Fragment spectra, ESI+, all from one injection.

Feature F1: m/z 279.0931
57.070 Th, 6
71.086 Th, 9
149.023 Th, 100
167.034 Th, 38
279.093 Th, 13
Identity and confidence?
Best ion formula, uncertain: C18H16OP+. The call may need more than this one scan. Some main peaks are unassigned, so the spectrum may be mixed. The spectrum may be mixed. Retention time: 21.7 min. Energy setting: 21.

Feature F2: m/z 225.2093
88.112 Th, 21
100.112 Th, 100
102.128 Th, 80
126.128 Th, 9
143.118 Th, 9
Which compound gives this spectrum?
Formula: undetermined. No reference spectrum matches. The spectrum may be mixed. Retention time: 21.6 min. Energy setting: 21.

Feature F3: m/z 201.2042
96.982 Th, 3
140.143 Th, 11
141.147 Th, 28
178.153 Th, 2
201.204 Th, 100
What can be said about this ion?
The ion is C12H26NO+. The selected precursor is its M+1 isotope peak. Retention time: 21.7 min. Energy setting: 21.

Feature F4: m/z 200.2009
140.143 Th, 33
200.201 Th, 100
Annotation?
Likely formula C12H25NO ([M+H]+, ion C12H26NO+). Estimated probability 0.76. Retention time: 21.8 min. Energy setting: 21.
Annotated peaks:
- 140.143 C9H18N+ (C3H8O lost)
- 200.201 C12H26NO+ (precursor)

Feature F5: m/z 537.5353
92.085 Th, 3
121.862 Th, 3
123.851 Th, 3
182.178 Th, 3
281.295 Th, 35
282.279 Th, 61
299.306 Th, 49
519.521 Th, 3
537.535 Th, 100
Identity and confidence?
Likely N-[2-(hexadecanoylamino)ethyl]hexadecanamide, CCCCCCCCCCCCCCCC(=O)NCCNC(=O)CCCCCCCCCCCCCCC or a close isomer (C34H68N2O2, [M+H]+). Class: Fatty Acyls. Estimated probability 0.72. Retention time: 21.5 min. Energy setting: 21.
Structure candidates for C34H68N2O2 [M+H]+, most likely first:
- N-[2-(hexadecanoylamino)ethyl]hexadecanamide, CCCCCCCCCCCCCCCC(=O)NCCNC(=O)CCCCCCCCCCCCCCC (0.72)
- 2-hexyl-N-[2-(2-hexyldecanoylamino)ethyl]decanamide, CCCCCCCCC(CCCCCC)C(=O)NCCNC(=O)C(CCCCCC)CCCCCCCC (0.04)
- not listed (0.24)
Annotated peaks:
- 281.295 C18H37N2+
- 282.279 C18H36NO+
- 299.306 C18H39N2O+
- 537.535 C34H69N2O2+ (precursor)

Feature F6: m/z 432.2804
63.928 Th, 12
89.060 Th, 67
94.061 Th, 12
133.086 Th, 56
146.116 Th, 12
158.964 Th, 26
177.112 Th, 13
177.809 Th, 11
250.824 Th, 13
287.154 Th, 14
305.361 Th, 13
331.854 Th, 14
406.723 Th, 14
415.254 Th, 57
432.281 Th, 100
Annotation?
Likely Nonaethylene glycol, OCCOCCOCCOCCOCCOCCOCCOCCOCCO (C18H38O10, [M+NH4]+). Class: Organooxygen compounds. This scan alone may not settle the call. Estimated probability 0.82. Retention time: 21.8 min. Energy setting: 21.
Structure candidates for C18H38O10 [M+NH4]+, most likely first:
- Nonaethylene glycol, OCCOCCOCCOCCOCCOCCOCCOCCOCCO (0.82)
- not listed (0.18)
Annotated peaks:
- 89.060 C4H9O2+
- 133.086 C6H13O3+
- 177.112 C8H17O4+
- 415.254 C18H39O10+ (NH3 lost)
- 432.281 C18H42NO10+ (precursor)

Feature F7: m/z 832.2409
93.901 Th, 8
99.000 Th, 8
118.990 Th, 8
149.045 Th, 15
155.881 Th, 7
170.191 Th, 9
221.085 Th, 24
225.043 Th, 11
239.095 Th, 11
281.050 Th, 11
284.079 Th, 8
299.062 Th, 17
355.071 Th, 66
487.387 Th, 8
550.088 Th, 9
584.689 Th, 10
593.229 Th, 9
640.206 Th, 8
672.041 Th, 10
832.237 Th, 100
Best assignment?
Formula: undetermined. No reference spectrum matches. Retention time: 21.8 min. Energy setting: 21.

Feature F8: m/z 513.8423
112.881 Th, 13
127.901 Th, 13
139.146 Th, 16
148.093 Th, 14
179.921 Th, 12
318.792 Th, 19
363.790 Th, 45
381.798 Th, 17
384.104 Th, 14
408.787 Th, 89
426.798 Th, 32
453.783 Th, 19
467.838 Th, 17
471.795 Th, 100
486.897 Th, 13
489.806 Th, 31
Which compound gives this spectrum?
Reads as inorganic or metal-containing ion. Estimated probability 0.80. Retention time: 21.8 min. Energy setting: 21.

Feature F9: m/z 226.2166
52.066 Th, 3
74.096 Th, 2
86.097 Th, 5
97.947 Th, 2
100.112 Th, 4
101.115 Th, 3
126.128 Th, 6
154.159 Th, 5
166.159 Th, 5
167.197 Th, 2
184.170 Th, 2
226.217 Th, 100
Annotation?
Best ion formula, uncertain: C14H28NO+. Estimated probability 0.84. Retention time: 21.6 min. Energy setting: 21.
Annotated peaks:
- 74.096 C4H12N+ (C10H16O lost)
- 86.097 C5H12N+ (C9H16O lost)
- 100.112 C6H14N+ (C8H14O lost)
- 126.128 C8H16N+ (C6H12O lost)
- 154.159 C10H20N+ (C4H8O lost)
- 166.159 C11H20N+ (C3H8O lost)
- 184.170 C11H22NO+ (C3H6 lost)
- 226.217 C14H28NO+ (precursor)

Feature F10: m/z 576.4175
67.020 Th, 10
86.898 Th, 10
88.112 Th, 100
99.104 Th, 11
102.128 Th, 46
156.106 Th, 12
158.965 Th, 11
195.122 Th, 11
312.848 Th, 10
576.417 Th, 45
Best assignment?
Formula: undetermined. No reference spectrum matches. Retention time: 21.6 min. Energy setting: 21.

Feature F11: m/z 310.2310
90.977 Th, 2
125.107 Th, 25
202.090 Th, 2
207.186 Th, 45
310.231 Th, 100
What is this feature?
[M+H]+ of C17H31N3S; best candidate, uncertain: N,N'-dicyclohexylthiomorpholine-4-carboximidamide, C1CCC(N=C(NC2CCCCC2)N2CCSCC2)CC1. This scan alone may not settle the call. Estimated probability 0.52. Retention time: 21.5 min. Energy setting: 21.
Structure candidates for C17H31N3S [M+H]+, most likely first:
- N,N'-dicyclohexylthiomorpholine-4-carboximidamide, C1CCC(N=C(NC2CCCCC2)N2CCSCC2)CC1 (0.52)
- not listed (0.48)
Annotated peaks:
- 125.107 C7H13N2+ (C10H19NS lost)
- 207.186 C13H23N2+ (C4H9NS lost)
- 310.231 C17H32N3S+ (precursor)

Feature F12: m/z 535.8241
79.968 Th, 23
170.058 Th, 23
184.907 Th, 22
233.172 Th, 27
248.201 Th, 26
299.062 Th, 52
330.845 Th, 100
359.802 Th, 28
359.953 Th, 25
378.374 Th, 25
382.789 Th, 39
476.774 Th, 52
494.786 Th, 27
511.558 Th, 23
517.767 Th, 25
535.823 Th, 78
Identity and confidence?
Reads as inorganic or metal-containing ion. Estimated probability 0.65. Retention time: 21.7 min. Energy setting: 21.

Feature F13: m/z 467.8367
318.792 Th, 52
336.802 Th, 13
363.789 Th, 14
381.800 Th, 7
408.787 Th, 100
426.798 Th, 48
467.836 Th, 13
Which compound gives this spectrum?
Reads as inorganic or metal-containing ion. Estimated probability 0.80. Retention time: 21.5 min. Energy setting: 21.

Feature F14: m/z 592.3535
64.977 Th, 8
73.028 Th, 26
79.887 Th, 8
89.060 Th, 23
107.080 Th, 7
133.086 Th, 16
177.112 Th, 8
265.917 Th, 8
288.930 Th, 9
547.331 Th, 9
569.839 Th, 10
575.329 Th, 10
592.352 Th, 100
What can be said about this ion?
Likely formula C25H50O14 ([M+NH4]+, ion C25H54NO14+). Class: Carboxylic acids and derivatives. This scan alone may not settle the call. Estimated probability 0.91. Retention time: 21.9 min. Energy setting: 21.
Structure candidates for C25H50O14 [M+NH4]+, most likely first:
- O=COCCOCCOCCOCCOCCOCCOCCOCCOCCOCCOCCOCCO (in silico) (0.17)
- COC(=O)COCCOCCOCCOCCOCCOCCOCCOCCOCCOCCOCCO (0.04)
- O=C(O)CCOCCOCCOCCOCCOCCOCCOCCOCCOCCOCCOCCO (0.04)
- not listed (0.75)
Annotated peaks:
- 73.028 C3H5O2+
- 89.060 C4H9O2+
- 133.086 C6H13O3+
- 177.112 C8H17O4+
- 592.352 C25H54NO14+ (precursor)

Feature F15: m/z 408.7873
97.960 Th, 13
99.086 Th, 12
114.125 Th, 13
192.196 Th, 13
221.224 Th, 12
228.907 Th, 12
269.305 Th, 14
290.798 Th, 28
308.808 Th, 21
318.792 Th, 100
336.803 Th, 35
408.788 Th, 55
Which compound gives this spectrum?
Reads as inorganic or metal-containing ion. Estimated probability 0.80. Retention time: 21.5 min. Energy setting: 21.

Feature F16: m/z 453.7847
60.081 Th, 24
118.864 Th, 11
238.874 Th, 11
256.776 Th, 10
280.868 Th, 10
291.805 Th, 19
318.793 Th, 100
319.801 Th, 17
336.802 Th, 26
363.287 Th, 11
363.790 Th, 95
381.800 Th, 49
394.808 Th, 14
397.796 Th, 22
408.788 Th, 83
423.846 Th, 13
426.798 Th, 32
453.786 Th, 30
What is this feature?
Reads as inorganic or metal-containing ion. Estimated probability 0.80. The spectrum may be mixed. Retention time: 21.7 min. Energy setting: 21.

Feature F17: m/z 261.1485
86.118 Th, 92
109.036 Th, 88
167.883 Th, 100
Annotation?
The ion is C16H21O3+. Another ion of the same compound would help confirm this. Retention time: 21.8 min. Energy setting: 21.

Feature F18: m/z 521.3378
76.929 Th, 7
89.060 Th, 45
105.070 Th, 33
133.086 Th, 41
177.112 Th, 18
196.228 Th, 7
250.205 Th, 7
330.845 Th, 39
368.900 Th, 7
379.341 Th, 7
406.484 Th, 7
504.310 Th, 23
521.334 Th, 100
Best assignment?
Likely undecaethylene glycol, OCCOCCOCCOCCOCCOCCOCCOCCOCCOCCOCCO (C22H46O12, [M+NH4]+). The selected precursor is its M+1 isotope peak. Estimated probability 0.75. The spectrum may be mixed. Retention time: 21.9 min. Energy setting: 21.

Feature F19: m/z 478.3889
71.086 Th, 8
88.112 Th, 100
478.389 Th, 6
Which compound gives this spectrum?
Best ion formula, uncertain: C29H52NO4+. Estimated probability 0.78. Retention time: 21.6 min. Energy setting: 21.
Annotated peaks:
- 71.086 C5H11+
- 88.112 C5H14N+
- 478.389 C29H52NO4+ (precursor)

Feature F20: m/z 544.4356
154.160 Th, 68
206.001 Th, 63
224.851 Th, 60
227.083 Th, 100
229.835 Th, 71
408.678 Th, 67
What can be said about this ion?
Best ion formula, uncertain: C34H58NO4+. This scan alone may not settle the call. Retention time: 21.7 min. Energy setting: 21.

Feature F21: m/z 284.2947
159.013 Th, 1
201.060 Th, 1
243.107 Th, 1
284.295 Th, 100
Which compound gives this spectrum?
Best ion formula, uncertain: C18H38NO+. This scan alone may not settle the call. Retention time: 21.6 min. Energy setting: 21.

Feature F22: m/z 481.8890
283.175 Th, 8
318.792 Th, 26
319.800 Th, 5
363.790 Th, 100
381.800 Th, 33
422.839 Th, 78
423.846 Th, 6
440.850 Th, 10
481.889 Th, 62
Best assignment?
Reads as inorganic or metal-containing ion. Estimated probability 0.80. Retention time: 21.7 min. Energy setting: 21.

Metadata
Species: Homo sapiens; human cytomegalovirus
Mass spectrometer: Thermo Orbitrap Exploris 240
Preparation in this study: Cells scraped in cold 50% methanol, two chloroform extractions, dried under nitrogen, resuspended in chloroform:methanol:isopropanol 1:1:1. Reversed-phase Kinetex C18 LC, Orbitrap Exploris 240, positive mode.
Run details: method: positive mode, reversed phase C18; time: 72 hours post infection; strain: primary human foreskin fibroblasts (HFF); material: cultured primary fibroblast cells; treatment: HCMV infection with vehicle (water)
Project: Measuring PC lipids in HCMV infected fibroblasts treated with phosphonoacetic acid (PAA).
